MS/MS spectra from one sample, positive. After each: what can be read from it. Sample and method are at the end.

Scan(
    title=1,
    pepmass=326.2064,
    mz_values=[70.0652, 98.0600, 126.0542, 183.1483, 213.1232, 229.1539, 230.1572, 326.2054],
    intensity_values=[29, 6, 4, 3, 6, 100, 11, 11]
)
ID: Tentatively Pro-Pro-Ile, CCC(C)C(NC(=O)C1CCCN1C(=O)C1CCCN1)C(=O)O or a related isomer (C16H27N3O4, [M+H]+). Observed at 116 s.
Ranked candidates for C16H27N3O4 [M+H]+: Pro-Pro-Ile, CCC(C)C(NC(=O)C1CCCN1C(=O)C1CCCN1)C(=O)O 10% | Pro-Pro-Leu, CC(C)CC(NC(=O)C1CCCN1C(=O)C1CCCN1)C(=O)O 8% | something else 82%
Peaks: 70.0652 = C4H8N+ | 98.0600 = C5H8NO+ | 126.0542 = C6H8NO2+ | 213.1232 = C10H17N2O3+ (loss of C6H11NO) | 229.1539 = C11H21N2O3+ (loss of C5H7NO) | 326.2054 = C16H28N3O4+ precursor

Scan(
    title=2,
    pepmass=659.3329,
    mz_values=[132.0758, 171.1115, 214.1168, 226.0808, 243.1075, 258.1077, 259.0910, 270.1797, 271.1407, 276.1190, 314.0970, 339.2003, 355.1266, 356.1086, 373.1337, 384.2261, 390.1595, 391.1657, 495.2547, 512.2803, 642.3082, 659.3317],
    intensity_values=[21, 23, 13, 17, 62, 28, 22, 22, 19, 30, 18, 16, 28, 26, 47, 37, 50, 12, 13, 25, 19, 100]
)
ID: Likely formula C27H46N8O11 ([M+H]+, ion C27H47N8O11+). Observed at 116 s.
Ranked candidates for C27H46N8O11 [M+H]+: CCC(C)C(N)C(=O)NCC(=O)NC(C(=O)NC(CC(N)=O)C(=O)NC(CCC(N)=O)C(=O)NC(CCC(=O)O)C(=O)O)C(C)C (in silico) 16% | something else 84%
Peaks: 132.0758 = C4H10N3O2+ | 171.1115 = C8H15N2O2+ | 226.0808 = C9H12N3O4+ | 270.1797 = C13H24N3O3+ | 373.1337 = C14H21N4O8+ | 384.2261 = C22H30N3O3+ | 642.3082 = C27H44N7O11+ (loss of NH3) | 659.3317 = C27H47N8O11+ precursor

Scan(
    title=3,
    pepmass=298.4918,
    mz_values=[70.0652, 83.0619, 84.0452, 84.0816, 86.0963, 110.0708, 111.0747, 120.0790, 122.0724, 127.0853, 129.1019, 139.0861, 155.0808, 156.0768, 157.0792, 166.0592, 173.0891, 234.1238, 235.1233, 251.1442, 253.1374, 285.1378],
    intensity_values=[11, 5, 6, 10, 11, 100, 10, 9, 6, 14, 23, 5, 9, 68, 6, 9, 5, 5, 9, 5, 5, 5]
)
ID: Small ions: 86.0963 C5H12N+, 84.0816 C5H10N+, 84.0452 C4H6NO+, 70.0652 C4H8N+. Formula: undetermined. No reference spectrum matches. Observed at 117 s.

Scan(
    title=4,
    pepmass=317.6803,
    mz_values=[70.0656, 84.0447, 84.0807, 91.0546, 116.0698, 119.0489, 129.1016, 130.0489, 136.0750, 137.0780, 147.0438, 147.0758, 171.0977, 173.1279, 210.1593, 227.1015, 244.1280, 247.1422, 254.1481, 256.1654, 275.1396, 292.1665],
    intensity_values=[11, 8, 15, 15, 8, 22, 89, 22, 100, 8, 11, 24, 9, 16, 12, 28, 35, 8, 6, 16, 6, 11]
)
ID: Small ions: 116.0698 C5H10NO2+, 91.0546 C7H7+, 84.0807 C5H10N+, 84.0447 C4H6NO+, 70.0656 C4H8N+. Possible markers: 91.0546 (benzyl or tropylium). Formula: undetermined. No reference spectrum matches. Observed at 118 s.

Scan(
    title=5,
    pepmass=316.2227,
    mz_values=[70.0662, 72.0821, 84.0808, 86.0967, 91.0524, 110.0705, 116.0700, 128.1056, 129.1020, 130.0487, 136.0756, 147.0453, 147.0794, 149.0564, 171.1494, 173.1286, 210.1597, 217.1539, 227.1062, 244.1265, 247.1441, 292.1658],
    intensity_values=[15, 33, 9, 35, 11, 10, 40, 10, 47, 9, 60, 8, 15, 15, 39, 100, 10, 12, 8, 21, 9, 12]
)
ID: Ion formula probably C15H30N3O4+. Observed at 123 s.
Ranked candidates for C15H29N3O4 [M+H]+: CC(C)C(N)C(=O)NC(C(=O)NC(C(=O)O)C(C)C)C(C)C 15% | Ile-Ala-Ile, CCC(C)C(N)C(=O)NC(C)C(=O)NC(C(=O)O)C(C)CC 7% | something else 78%
Peaks: 84.0808 = C5H10N+ | 86.0967 = C5H12N+ | 110.0705 = C5H8N3+ | 116.0700 = C5H10NO2+ | 128.1056 = C7H14NO+ (loss of C8H16N2O3) | 129.1020 = C6H13N2O+ (loss of C9H17NO3) | 130.0487 = C5H8NO3+ (loss of C10H22N2O) | 136.0756 = C8H10NO+ (loss of C7H20N2O3) | 147.0794 = C10H11O+ (loss of C5H19N3O3) | 149.0564 = C4H9N2O4+ (loss of C11H21N) | 171.1494 = C9H19N2O+ (loss of C6H11NO3) | 173.1286 = C8H17N2O2+ (loss of C7H13NO2) | 210.1597 = C11H20N3O+ (loss of C4H10O3) | 217.1539 = C10H21N2O3+ (loss of C5H9NO) | 244.1265 = C10H18N3O4+ (loss of C5H12)

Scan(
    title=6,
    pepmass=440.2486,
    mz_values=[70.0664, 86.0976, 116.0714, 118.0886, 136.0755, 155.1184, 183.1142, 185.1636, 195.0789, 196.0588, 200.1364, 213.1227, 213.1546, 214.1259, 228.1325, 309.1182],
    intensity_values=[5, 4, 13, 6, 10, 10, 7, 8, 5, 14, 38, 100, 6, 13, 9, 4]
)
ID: Likely formula C20H33N5O6 ([M+H]+, ion C20H34N5O6+). Observed at 126 s.
Ranked candidates for C20H33N5O6 [M+H]+: CCC(C)C(NC(=O)C(N)CC(N)=O)C(=O)N1CCCC1C(=O)N1CCCC1C(=O)O (in silico) 13% | something else 87%
Peaks: 116.0714 = C5H10NO2+ | 136.0755 = C8H10NO+ | 155.1184 = C8H15N2O+ | 185.1636 = C10H21N2O+ | 195.0789 = C14H11O+ | 196.0588 = C9H10NO4+ | 213.1227 = C10H17N2O3+ | 228.1325 = C10H18N3O3+

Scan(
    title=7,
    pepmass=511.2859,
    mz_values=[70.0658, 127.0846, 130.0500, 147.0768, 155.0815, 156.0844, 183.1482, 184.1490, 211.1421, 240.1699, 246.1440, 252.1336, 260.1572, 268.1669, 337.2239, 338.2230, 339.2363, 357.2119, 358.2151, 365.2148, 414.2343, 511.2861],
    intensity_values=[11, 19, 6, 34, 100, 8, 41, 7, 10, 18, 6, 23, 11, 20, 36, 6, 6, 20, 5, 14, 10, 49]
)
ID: Small ions: 130.0500 C5H8NO3+, 70.0658 C4H8N+. Formula: undetermined. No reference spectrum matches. Observed at 133 s.

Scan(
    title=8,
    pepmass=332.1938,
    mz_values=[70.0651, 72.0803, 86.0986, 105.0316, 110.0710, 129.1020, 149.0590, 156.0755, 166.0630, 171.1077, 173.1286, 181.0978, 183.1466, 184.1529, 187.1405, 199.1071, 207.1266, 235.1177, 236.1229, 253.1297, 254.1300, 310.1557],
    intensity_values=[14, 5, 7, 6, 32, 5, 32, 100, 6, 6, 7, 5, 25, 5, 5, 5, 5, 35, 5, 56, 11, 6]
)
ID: Small ions: 72.0803 C4H10N+, 70.0651 C4H8N+. Formula: undetermined. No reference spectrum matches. Observed at 140 s.

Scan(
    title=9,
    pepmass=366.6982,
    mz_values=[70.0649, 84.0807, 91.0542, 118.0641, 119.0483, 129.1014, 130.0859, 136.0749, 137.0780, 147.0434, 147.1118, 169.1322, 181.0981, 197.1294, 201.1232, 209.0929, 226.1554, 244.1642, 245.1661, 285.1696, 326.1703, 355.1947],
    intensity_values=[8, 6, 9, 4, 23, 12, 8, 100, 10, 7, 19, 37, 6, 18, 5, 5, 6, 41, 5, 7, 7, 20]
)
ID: Small ions: 147.1118 C6H15N2O2+, 91.0542 C7H7+, 84.0807 C5H10N+, 70.0649 C4H8N+. Formula: undetermined. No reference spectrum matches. Observed at 144 s.

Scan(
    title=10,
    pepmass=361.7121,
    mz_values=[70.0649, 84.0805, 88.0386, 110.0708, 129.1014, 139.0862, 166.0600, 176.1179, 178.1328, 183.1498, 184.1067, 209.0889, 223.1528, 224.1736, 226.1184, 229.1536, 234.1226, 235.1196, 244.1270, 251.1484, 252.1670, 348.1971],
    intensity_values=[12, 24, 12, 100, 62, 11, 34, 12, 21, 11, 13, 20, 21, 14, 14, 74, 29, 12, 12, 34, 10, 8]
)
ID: Small ions: 88.0386 C3H6NO2+, 84.0805 C5H10N+, 70.0649 C4H8N+. Possible markers: 84.0805 (lysine or pipecolate immonium). Formula: undetermined. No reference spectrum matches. Observed at 146 s.

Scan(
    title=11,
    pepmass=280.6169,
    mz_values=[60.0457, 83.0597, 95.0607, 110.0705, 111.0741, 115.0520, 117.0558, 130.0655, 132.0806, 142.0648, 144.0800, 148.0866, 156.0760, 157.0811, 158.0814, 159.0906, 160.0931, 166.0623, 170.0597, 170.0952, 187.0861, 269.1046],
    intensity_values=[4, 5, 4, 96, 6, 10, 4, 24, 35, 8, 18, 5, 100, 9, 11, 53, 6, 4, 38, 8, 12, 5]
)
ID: Formula: undetermined. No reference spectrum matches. Observed at 149 s.

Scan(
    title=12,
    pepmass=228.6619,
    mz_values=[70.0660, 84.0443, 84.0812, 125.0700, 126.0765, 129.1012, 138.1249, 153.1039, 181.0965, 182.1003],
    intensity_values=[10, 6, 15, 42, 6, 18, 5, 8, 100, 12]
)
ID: Formula: undetermined. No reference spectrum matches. Observed at 155 s.

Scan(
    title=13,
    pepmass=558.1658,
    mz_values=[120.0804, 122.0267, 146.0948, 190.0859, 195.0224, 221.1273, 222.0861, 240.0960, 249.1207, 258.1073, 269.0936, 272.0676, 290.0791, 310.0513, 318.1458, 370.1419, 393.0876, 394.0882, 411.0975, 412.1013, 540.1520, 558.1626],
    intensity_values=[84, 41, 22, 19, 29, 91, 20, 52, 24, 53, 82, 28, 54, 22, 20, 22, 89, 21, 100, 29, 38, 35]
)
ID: Likely formula C22H31N5O8S2 ([M+H]+, ion C22H32N5O8S2+). Observed at 156 s.
Peaks: 122.0267 = C3H8NO2S+ | 146.0948 = C10H12N+ | 190.0859 = C11H12NO2+ | 221.1273 = C12H17N2O2+ | 222.0861 = C10H12N3O3+ | 310.0513 = C9H16N3O5S2+ | 558.1626 = C22H32N5O8S2+ precursor

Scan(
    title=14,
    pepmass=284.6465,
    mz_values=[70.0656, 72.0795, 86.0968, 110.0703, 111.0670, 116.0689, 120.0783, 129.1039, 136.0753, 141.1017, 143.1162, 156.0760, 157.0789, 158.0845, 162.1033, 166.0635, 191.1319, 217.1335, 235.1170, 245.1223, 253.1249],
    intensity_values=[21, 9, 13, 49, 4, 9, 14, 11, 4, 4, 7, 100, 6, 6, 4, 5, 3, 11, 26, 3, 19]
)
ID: Small ions: 72.0795 C4H10N+, 70.0656 C4H8N+. Possible markers: 70.0656 (proline immonium). Formula: undetermined. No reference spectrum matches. Observed at 158 s.

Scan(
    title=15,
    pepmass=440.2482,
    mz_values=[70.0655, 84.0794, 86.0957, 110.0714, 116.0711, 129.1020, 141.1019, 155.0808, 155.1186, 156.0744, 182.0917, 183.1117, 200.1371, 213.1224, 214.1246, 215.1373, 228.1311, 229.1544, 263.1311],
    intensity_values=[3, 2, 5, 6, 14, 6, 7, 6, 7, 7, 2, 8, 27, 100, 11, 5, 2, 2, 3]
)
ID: Likely formula C20H33N5O6 ([M+H]+, ion C20H34N5O6+). Observed at 164 s.
Ranked candidates for C20H33N5O6 [M+H]+: CCC(C)C(NC(=O)C(N)CC(N)=O)C(=O)N1CCCC1C(=O)N1CCCC1C(=O)O (in silico) 13% | something else 87%
Peaks: 86.0957 = C5H12N+ | 110.0714 = C5H8N3+ | 116.0711 = C5H10NO2+ | 129.1020 = C6H13N2O+ | 141.1019 = C7H13N2O+ | 155.0808 = C7H11N2O2+ | 155.1186 = C8H15N2O+ | 183.1117 = C9H15N2O2+ | 213.1224 = C10H17N2O3+

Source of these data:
Source given for the study: food metagenome
MS platform: maXis
This injection: material: food; extract: ethanol-water; method: C18 reverse phase, positive ESI, maXis Impact HD
Dataset: GFOP - Food - Plate1-26;28
